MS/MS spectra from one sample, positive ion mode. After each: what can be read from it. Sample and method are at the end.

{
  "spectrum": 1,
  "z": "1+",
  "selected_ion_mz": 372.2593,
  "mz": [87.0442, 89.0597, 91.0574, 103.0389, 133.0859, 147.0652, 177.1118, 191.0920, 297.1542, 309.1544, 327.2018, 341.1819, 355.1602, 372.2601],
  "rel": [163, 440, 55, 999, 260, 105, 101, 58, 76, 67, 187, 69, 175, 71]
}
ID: C16H38NO8+; most likely C16H34O8 as [M+NH4]+. No structure assigned. The spectrum may be mixed. RT = 5.6 min Collision energy 30.
Peaks: 87.0442 C4H7O2+ | 89.0597 C4H9O2+ | 103.0389 C4H7O3+ | 147.0652 C6H11O4+ | 177.1118 C8H17O4+ | 191.0920 C8H15O5+ | 327.2018 C14H31O8+ | 372.2601 C16H38NO8+ (precursor)
Structure candidates for C16H34O8 [M+NH4]+, most likely first: CCOCCOCCOCCOCCOCCOCCOCCO (13%) | not listed (87%)

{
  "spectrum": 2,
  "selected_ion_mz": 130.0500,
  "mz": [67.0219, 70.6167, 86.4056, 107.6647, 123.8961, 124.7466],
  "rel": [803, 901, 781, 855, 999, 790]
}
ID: Tentative composition C5H8NO3+. This scan alone may not settle the call. Some main peaks are unassigned, so the spectrum may be mixed. The spectrum may be mixed. RT = 5.6 min Collision energy 30.

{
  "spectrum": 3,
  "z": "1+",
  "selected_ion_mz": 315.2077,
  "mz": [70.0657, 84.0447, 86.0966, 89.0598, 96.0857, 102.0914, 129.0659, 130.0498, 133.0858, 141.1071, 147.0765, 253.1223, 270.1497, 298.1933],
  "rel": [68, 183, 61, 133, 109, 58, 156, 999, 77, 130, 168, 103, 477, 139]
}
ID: Precursor loses C2H7N to 270.1497. By mass alone: 129.0659 C5H9N2O2+, 102.0914 C5H12NO+, 89.0598 C4H9O2+, 86.0966 C5H12N+, 84.0447 C4H6NO+, 70.0657 C4H8N+. Possible markers: 84.0447 (glutamate or glutamine fragment). RT = 5.6 min Collision energy 30.

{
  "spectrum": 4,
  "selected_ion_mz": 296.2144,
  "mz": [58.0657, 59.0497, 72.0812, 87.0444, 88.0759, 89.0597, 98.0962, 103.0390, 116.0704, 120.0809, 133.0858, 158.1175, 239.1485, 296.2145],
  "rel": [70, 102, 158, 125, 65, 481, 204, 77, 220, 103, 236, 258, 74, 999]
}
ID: By mass alone: 120.0809 C8H10N+, 98.0962 C6H12N+, 89.0597 C4H9O2+, 88.0759 C4H10NO+, 87.0444 C4H7O2+, 72.0812 C4H10N+, 59.0497 C3H7O+, 58.0657 C3H8N+. Possible markers: 120.0809 (phenylalanine immonium), 89.0597 (polyethylene glycol unit). RT = 5.6 min Collision energy 30.

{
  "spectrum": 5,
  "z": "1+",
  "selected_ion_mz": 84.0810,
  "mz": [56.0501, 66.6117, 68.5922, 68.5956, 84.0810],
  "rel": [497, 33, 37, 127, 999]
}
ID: Composition C5H10N+; not identified further. This scan alone may not settle the call. RT = 5.6 min Collision energy 30.
Peaks: 56.0501 C3H6N+ | 84.0810 C5H10N+ (precursor)
Structure candidates for C5H11NO [M+H-H2O]+, most likely first: Prolinol, OCC1CCCN1 (16%) | not listed (84%)

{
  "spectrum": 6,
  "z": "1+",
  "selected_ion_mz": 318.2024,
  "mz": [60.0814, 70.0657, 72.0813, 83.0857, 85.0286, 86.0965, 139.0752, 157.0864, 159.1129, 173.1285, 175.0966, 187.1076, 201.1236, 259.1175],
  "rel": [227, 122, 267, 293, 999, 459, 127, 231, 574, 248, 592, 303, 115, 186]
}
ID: [M+H]+ of C14H27N3O5; a weak lead is Ser-Val-Leu, CC(C)CC(NC(=O)C(NC(=O)C(N)CO)C(C)C)C(=O)O or something close to it. Likely class: Carboxylic acids and derivatives. This scan alone may not settle the call. The spectrum may be mixed. RT = 5.6 min Collision energy 30.
Peaks: 60.0814 C3H10N+ | 70.0657 C4H8N+ | 72.0813 C4H10N+ | 83.0857 C6H11+ | 85.0286 C4H5O2+ | 86.0965 C5H12N+ | 139.0752 C8H11O2+ | 157.0864 C8H13O3+ | 159.1129 C7H15N2O2+ | 173.1285 C8H17N2O2+ | 175.0966 C8H15O4+ | 187.1076 C8H15N2O3+ | 201.1236 C9H17N2O3+
Structure candidates for C14H27N3O5 [M+H]+, most likely first: Ser-Val-Ile, CCC(C)C(NC(=O)C(NC(=O)C(N)CO)C(C)C)C(=O)O (18%) | Ser-Val-Leu, CC(C)CC(NC(=O)C(NC(=O)C(N)CO)C(C)C)C(=O)O (13%) | Ser-Leu-Val, CC(C)CC(NC(=O)C(N)CO)C(=O)NC(C(=O)O)C(C)C (6%) | not listed (63%)

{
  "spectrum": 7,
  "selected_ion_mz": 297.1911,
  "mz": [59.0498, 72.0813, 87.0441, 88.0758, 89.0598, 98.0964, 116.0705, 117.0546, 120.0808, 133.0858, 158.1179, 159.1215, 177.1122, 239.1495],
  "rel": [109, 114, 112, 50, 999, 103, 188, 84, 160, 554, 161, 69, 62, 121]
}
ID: By mass alone: 158.1179 C8H16NO2+, 120.0808 C8H10N+, 116.0705 C5H10NO2+, 98.0964 C6H12N+, 89.0598 C4H9O2+, 87.0441 C4H7O2+, 72.0813 C4H10N+, 59.0498 C3H7O+. Possible markers: 120.0808 (phenylalanine immonium), 89.0598 (polyethylene glycol unit). The spectrum may be mixed. RT = 5.6 min Collision energy 30.

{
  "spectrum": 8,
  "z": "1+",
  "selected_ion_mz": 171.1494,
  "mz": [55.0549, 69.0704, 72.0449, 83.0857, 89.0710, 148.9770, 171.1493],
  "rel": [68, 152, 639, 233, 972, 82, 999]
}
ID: C9H19N2O+; most likely C9H18N2O as [M+H]+. No structure assigned. RT = 5.6 min Collision energy 30.
Peaks: 55.0549 C4H7+ | 69.0704 C5H9+ | 72.0449 C3H6NO+ | 83.0857 C6H11+ | 89.0710 C3H9N2O+ | 171.1493 C9H19N2O+ (precursor)
Structure candidates for C9H18N2O [M+H]+, most likely first: 3-Cyclohexyl-1,1-dimethylurea, CN(C)C(=O)NC1CCCCC1 (28%) | not listed (72%)

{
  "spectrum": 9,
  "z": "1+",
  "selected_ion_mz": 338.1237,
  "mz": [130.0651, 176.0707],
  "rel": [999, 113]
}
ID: [M+H]+ of C16H19NO7; a weak lead is 1-DL-(Indole-3-acetyl)-myo-inositol, O=C(Cc1c[nH]c2ccccc12)OC1C(O)C(O)C(O)C(O)C1O or something close to it. RT = 5.6 min Collision energy 30.
Peaks: 130.0651 C9H8N+ | 176.0707 C10H10NO2+
Structure candidates for C16H19NO7 [M+H]+, most likely first: 1-DL-(Indole-3-acetyl)-myo-inositol, O=C(Cc1c[nH]c2ccccc12)OC1C(O)C(O)C(O)C(O)C1O (16%) | Iaa-glucose, O=C(Cc1c[nH]c2ccccc12)OC1OC(CO)C(O)C(O)C1O (15%) | not listed (69%)

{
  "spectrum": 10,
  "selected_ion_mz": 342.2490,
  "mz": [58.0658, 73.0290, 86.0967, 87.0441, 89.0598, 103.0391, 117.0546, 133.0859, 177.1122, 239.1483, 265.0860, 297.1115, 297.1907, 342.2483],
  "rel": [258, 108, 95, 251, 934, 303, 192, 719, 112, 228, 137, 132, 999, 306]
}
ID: Precursor loses C2H7N to 297.1907. By mass alone: 117.0546 C5H9O3+, 103.0391 C4H7O3+, 89.0598 C4H9O2+, 87.0441 C4H7O2+, 86.0967 C5H12N+, 73.0290 C3H5O2+. Possible markers: 89.0598 (polyethylene glycol unit). RT = 5.6 min Collision energy 30.

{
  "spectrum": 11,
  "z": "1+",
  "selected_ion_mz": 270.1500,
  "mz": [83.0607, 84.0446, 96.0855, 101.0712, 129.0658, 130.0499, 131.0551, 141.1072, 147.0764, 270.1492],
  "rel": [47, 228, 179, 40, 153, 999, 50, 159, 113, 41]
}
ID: Precursor loses C5H7NO3 to 141.1072. By mass alone: 84.0446 C4H6NO+. Possible markers: 84.0446 (glutamate or glutamine fragment). RT = 5.7 min Collision energy 30.

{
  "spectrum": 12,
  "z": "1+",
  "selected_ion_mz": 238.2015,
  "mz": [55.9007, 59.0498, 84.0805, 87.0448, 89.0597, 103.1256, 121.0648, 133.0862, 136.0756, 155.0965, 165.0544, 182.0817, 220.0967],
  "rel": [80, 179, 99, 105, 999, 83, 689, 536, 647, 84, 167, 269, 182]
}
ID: Tentative composition C11H28NO4+. The call may need more than this one scan. RT = 5.7 min Collision energy 30.

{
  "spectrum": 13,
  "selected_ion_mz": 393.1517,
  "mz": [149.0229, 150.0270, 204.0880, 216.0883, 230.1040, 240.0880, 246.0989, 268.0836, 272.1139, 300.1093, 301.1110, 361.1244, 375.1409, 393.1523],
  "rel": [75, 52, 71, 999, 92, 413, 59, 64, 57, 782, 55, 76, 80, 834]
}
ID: Tentatively COC(=O)NC(C(=O)OC)C(O)Cc1c(C)nc2n(C)c3nc[nH]c3c(=O)n12 (C16H20N6O6, [M+H]+). Likely class: Carboxylic acids and derivatives. RT = 5.7 min Collision energy 30.
Peaks: 149.0229 C8H5O3+ | 204.0880 C9H10N5O+ | 216.0883 C10H10N5O+ | 230.1040 C11H12N5O+ | 240.0880 C12H10N5O+ | 246.0989 C11H12N5O2+ | 268.0836 C13H10N5O2+ | 300.1093 C14H14N5O3+ | 361.1244 C15H17N6O5+ | 375.1409 C16H19N6O5+ | 393.1523 C16H21N6O6+ (precursor)
Structure candidates for C16H20N6O6 [M+H]+, most likely first: COC(=O)NC(C(=O)OC)C(O)Cc1c(C)nc2n(C)c3nc[nH]c3c(=O)n12 (66%) | COC(=O)NC(CC(O)c1c(C)nc2n(C)c3nc[nH]c3c(=O)n12)C(=O)OC (in silico) (3%) | not listed (31%)

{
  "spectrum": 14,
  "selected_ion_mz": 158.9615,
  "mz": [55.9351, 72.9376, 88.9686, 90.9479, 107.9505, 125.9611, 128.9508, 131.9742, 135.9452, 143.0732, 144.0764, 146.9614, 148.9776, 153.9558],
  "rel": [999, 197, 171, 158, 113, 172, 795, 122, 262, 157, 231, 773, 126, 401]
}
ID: Likely inorganic or metal-containing ion. The spectrum may be mixed. RT = 5.7 min Collision energy 30.

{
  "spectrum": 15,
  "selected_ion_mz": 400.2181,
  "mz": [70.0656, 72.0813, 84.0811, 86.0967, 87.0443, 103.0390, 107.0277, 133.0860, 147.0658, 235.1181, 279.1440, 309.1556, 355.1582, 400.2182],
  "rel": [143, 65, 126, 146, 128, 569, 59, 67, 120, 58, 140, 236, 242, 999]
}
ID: Tentative composition C16H34NO10+. Likely class: Carboxylic acids and derivatives. RT = 5.7 min Collision energy 30.
Peaks: 87.0443 C4H7O2+ | 103.0390 C4H7O3+ | 147.0658 C6H11O4+ | 235.1181 C10H19O6+ | 279.1440 C12H23O7+ | 309.1556 C13H25O8+ | 400.2182 C16H34NO10+ (precursor)

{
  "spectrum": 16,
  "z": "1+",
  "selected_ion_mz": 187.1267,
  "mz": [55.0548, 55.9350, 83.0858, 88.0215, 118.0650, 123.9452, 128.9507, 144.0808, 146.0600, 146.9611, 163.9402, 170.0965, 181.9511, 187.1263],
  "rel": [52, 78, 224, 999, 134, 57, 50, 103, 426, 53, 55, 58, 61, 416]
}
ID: [M+H]+ of C9H18N2S; a weak lead is 3-cyclohexyl-1,1-dimethylthiourea, CN(C)C(=S)NC1CCCCC1 or something close to it. RT = 5.7 min Collision energy 30.
Peaks: 55.0548 C4H7+ | 83.0858 C6H11+ | 88.0215 C3H6NS+ | 187.1263 C9H19N2S+ (precursor)
Structure candidates for C9H18N2S [M+H]+, most likely first: 3-cyclohexyl-1,1-dimethylthiourea, CN(C)C(=S)NC1CCCCC1 (45%) | not listed (55%)

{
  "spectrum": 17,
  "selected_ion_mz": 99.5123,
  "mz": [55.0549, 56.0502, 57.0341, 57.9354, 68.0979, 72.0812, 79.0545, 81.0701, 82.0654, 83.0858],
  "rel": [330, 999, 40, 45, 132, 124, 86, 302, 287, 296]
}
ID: Not annotated. The spectrum may be mixed. RT = 5.7 min Collision energy 30.

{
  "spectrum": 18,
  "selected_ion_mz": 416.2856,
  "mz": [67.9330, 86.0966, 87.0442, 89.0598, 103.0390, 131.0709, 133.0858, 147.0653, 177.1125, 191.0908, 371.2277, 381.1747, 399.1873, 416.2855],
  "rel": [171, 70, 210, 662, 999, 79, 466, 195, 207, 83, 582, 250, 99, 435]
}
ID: C18H42NO9+; most likely C18H38O9 as [M+NH4]+. No structure assigned. Likely class: Organooxygen compounds. RT = 5.7 min Collision energy 30.
Peaks: 87.0442 C4H7O2+ | 89.0598 C4H9O2+ | 103.0390 C4H7O3+ | 131.0709 C6H11O3+ | 147.0653 C6H11O4+ | 177.1125 C8H17O4+ | 191.0908 C8H15O5+ | 371.2277 C16H35O9+ | 416.2855 C18H42NO9+ (precursor)

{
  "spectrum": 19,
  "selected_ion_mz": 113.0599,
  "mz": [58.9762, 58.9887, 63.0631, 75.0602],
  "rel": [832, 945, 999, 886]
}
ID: Tentative composition C6H9O2+. Some main peaks are unassigned, so the spectrum may be mixed. The spectrum may be mixed. RT = 5.8 min Collision energy 30.

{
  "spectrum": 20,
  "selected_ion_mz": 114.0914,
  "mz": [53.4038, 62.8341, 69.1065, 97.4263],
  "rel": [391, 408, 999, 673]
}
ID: Tentative composition C6H12NO+. This scan alone may not settle the call. Some main peaks are unassigned, so the spectrum may be mixed. RT = 5.8 min Collision energy 30.

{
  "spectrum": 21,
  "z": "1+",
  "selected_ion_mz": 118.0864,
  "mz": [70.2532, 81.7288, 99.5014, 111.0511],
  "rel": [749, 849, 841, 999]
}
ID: Tentative composition C5H12NO2+. This scan alone may not settle the call. Some main peaks are unassigned, so the spectrum may be mixed. RT = 5.8 min Collision energy 30.

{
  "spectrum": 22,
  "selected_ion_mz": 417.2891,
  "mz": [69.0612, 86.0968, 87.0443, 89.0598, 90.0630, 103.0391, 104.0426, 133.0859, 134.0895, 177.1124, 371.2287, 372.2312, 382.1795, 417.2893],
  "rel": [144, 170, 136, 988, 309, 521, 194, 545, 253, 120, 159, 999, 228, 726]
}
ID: C18H42NO9+; most likely C18H38O9 as [M+NH4]+. No structure assigned. The selected precursor is its M+1 isotope peak. RT = 5.8 min Collision energy 30.

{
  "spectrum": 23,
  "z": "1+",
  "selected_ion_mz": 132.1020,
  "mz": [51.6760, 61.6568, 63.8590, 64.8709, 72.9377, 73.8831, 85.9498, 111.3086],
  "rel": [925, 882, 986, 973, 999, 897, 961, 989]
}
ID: Composition C6H14NO2+; not identified further. Possibly formed in the source. Some main peaks are unassigned, so the spectrum may be mixed. RT = 5.8 min Collision energy 30.

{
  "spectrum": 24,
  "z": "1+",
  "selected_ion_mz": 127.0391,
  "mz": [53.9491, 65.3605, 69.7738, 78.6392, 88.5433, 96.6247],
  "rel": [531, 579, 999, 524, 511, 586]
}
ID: Composition C6H7O3+; not identified further. Possibly formed in the source. Some main peaks are unassigned, so the spectrum may be mixed. RT = 5.8 min Collision energy 30.

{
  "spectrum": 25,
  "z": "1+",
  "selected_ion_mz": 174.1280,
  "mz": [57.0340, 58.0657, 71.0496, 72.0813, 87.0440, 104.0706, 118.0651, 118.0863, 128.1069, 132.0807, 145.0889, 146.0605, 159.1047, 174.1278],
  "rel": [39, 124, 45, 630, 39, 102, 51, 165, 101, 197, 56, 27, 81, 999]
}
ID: C12H16N+; most likely C12H15N as [M+H]+. No structure assigned. RT = 5.8 min Collision energy 30.
Peaks: 58.0657 C3H8N+ | 72.0813 C4H10N+ | 118.0651 C8H8N+ | 132.0807 C9H10N+ | 159.1047 C11H13N+• | 174.1278 C12H16N+ (precursor)
Structure candidates for C12H15N [M+H]+, most likely first: 2,2,4-Trimethyl-1,2-dihydroquinoline, CC1=CC(C)(C)Nc2ccccc21 (29%) | not listed (71%)

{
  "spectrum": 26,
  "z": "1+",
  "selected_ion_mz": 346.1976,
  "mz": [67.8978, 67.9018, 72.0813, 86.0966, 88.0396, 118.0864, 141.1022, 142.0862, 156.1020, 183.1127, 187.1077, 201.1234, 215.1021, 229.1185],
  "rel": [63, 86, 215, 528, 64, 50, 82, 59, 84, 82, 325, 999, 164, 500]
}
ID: [M+H]+ of C15H27N3O6; a weak lead is Asp-Leu-Val, CC(C)CC(NC(=O)C(N)CC(=O)O)C(=O)NC(C(=O)O)C(C)C or something close to it. RT = 5.8 min Collision energy 30.
Peaks: 72.0813 C4H10N+ | 86.0966 C5H12N+ | 88.0396 C3H6NO2+ | 118.0864 C5H12NO2+ | 141.1022 C7H13N2O+ | 142.0862 C7H12NO2+ | 156.1020 C8H14NO2+ | 183.1127 C9H15N2O2+ | 187.1077 C8H15N2O3+ | 201.1234 C9H17N2O3+ | 215.1021 C9H15N2O4+ | 229.1185 C10H17N2O4+
Structure candidates for C15H27N3O6 [M+H]+, most likely first: Asp-Leu-Val, CC(C)CC(NC(=O)C(N)CC(=O)O)C(=O)NC(C(=O)O)C(C)C (8%) | Asp-Ile-Val, CCC(C)C(NC(=O)C(N)CC(=O)O)C(=O)NC(C(=O)O)C(C)C (7%) | not listed (85%)

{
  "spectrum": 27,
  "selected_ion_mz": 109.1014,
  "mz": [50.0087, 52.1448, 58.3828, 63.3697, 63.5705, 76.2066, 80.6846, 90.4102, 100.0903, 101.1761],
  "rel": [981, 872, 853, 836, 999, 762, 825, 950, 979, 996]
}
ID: Composition C8H13+; not identified further. Possibly formed in the source. Some main peaks are unassigned, so the spectrum may be mixed. RT = 5.8 min Collision energy 30.

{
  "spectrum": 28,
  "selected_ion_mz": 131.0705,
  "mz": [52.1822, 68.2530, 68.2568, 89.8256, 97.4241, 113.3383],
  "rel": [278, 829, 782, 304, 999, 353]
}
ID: Tentative composition C6H11O3+. This scan alone may not settle the call. Some main peaks are unassigned, so the spectrum may be mixed. RT = 5.8 min Collision energy 30.

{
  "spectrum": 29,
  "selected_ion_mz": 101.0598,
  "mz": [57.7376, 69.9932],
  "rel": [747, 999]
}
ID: Tentative composition C5H9O2+. Possibly formed in the source. Some main peaks are unassigned, so the spectrum may be mixed. The spectrum may be mixed. RT = 5.8 min Collision energy 30.

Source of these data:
Instrument: Thermo Scientific Q Exactive Plus
